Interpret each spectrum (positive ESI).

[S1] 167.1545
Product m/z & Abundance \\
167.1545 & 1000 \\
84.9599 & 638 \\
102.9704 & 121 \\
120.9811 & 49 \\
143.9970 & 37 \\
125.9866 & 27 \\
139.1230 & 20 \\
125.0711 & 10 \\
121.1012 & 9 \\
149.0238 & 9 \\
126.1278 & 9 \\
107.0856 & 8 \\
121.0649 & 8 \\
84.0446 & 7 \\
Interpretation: Best ion formula, uncertain: C10H19N2+. The call may need more than this one scan. Elutes at 0.5 min.

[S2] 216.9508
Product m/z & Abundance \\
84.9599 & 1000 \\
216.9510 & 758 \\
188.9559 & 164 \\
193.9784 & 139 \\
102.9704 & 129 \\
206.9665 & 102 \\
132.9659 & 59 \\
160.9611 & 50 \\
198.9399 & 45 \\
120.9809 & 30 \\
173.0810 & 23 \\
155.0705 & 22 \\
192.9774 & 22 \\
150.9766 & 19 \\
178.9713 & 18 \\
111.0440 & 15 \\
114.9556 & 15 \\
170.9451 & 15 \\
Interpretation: Likely inorganic or metal-containing ion. Estimated probability 0.80. Elutes at 0.6 min.

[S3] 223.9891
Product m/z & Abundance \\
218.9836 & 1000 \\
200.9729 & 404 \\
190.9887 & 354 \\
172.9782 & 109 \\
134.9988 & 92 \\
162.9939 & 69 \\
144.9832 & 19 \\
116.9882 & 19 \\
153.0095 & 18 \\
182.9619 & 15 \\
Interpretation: Likely metal adduct ion. Estimated probability 0.58. Elutes at 0.6 min.

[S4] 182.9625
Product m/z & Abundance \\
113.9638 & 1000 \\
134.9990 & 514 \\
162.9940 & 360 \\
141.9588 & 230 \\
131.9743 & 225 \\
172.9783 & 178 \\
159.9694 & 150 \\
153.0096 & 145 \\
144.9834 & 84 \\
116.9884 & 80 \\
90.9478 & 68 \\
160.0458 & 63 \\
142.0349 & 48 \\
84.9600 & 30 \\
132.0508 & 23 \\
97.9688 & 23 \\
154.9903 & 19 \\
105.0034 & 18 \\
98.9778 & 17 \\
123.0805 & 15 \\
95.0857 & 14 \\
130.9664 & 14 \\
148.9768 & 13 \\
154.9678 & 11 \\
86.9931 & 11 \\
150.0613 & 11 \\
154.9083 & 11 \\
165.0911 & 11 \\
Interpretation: Likely inorganic or metal-containing ion. A better scan would help confirm this. Estimated probability 0.78. Elutes at 0.6 min.

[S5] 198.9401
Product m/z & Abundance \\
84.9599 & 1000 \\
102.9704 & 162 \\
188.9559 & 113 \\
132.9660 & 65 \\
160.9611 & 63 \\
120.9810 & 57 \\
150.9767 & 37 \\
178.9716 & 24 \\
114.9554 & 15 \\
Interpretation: Likely inorganic or metal-containing ion. Estimated probability 0.80. Elutes at 0.6 min.

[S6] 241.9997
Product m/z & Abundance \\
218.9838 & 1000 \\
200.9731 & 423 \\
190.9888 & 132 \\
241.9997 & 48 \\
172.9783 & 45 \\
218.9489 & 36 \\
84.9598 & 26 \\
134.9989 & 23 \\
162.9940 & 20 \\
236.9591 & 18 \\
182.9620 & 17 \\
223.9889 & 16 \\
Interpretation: Likely inorganic or metal-containing ion. Estimated probability 0.80. Elutes at 0.6 min.

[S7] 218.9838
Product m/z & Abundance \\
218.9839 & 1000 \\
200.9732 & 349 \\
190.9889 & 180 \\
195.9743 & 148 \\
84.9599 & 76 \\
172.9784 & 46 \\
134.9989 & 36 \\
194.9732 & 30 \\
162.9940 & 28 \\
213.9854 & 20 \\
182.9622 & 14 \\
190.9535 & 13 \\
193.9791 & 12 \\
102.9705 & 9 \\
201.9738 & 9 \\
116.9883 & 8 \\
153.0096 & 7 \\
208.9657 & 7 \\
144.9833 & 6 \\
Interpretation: Likely inorganic or metal-containing ion. Estimated probability 0.80. Elutes at 0.6 min.

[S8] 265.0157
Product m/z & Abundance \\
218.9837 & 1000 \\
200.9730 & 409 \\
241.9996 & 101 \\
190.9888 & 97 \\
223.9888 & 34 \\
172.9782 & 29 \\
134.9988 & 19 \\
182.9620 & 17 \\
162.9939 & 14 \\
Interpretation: Likely metal adduct ion. Estimated probability 0.66. Elutes at 0.6 min.

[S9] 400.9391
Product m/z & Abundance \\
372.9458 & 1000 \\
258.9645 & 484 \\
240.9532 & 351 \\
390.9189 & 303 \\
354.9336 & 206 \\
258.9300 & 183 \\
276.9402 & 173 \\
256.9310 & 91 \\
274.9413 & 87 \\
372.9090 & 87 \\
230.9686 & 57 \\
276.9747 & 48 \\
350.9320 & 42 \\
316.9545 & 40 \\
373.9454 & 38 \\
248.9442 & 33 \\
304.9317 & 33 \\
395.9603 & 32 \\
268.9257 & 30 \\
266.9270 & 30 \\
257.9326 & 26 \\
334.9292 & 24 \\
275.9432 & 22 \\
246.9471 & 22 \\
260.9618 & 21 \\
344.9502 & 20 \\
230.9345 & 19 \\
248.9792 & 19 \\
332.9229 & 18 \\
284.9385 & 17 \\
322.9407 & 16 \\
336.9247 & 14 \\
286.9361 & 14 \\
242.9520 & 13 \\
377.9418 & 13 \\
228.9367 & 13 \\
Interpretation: Likely inorganic or metal-containing ion. Estimated probability 0.80. Elutes at 0.6 min.

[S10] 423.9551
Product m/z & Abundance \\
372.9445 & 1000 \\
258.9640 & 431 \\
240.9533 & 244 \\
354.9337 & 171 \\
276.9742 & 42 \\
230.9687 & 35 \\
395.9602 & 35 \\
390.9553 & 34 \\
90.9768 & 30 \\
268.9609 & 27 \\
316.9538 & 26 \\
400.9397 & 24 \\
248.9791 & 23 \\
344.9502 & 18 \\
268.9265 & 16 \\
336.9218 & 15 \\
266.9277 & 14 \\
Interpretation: Likely inorganic or metal-containing ion. Estimated probability 0.80. Elutes at 0.6 min.

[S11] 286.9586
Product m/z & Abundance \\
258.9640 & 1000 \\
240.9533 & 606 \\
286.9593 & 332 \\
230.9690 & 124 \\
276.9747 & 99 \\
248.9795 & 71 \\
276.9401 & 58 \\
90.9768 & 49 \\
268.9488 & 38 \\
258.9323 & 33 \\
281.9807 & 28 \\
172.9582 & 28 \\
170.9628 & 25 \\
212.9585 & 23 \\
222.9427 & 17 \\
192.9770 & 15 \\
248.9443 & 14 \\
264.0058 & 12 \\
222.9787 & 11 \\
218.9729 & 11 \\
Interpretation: Likely inorganic or metal-containing ion. Estimated probability 0.80. Elutes at 0.6 min.

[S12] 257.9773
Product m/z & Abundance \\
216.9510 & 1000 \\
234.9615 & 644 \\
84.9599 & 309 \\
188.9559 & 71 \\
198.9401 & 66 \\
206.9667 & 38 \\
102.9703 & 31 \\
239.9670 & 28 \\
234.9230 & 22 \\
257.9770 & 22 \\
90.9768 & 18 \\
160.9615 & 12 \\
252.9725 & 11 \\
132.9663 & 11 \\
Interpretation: Likely inorganic or metal-containing ion. Estimated probability 0.80. Elutes at 0.6 min.

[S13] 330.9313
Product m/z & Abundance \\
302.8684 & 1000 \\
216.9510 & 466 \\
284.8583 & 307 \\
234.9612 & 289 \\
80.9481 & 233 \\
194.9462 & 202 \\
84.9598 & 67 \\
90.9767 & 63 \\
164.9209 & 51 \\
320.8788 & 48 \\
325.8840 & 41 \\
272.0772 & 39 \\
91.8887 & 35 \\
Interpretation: Likely inorganic or metal-containing ion. Estimated probability 0.80. Elutes at 0.6 min.

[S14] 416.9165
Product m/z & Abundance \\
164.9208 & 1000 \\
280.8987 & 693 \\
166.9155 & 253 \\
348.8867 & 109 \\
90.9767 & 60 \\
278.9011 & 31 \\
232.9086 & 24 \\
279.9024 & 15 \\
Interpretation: Likely inorganic or metal-containing ion. Estimated probability 0.80. Elutes at 0.6 min.

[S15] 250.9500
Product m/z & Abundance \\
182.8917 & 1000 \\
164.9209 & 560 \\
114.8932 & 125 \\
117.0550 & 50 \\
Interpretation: Likely inorganic or metal-containing ion. Estimated probability 0.80. Elutes at 0.6 min.

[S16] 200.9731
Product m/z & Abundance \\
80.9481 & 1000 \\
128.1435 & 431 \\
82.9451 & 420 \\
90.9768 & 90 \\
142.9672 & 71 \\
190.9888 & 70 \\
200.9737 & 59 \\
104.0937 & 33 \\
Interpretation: Likely inorganic or metal-containing ion. A better scan would help confirm this. Estimated probability 0.78. Elutes at 0.6 min.

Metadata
Source given for the study: Ocean Environmental Samples
Instrument: Q Exactive
Study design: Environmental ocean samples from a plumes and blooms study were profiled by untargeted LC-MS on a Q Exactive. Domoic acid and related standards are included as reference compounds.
Method: Q Exactive LC-MS
Dataset: 220420 PlumesBlooms EnvMetabOrbi
Keywords: Ocean
Accession: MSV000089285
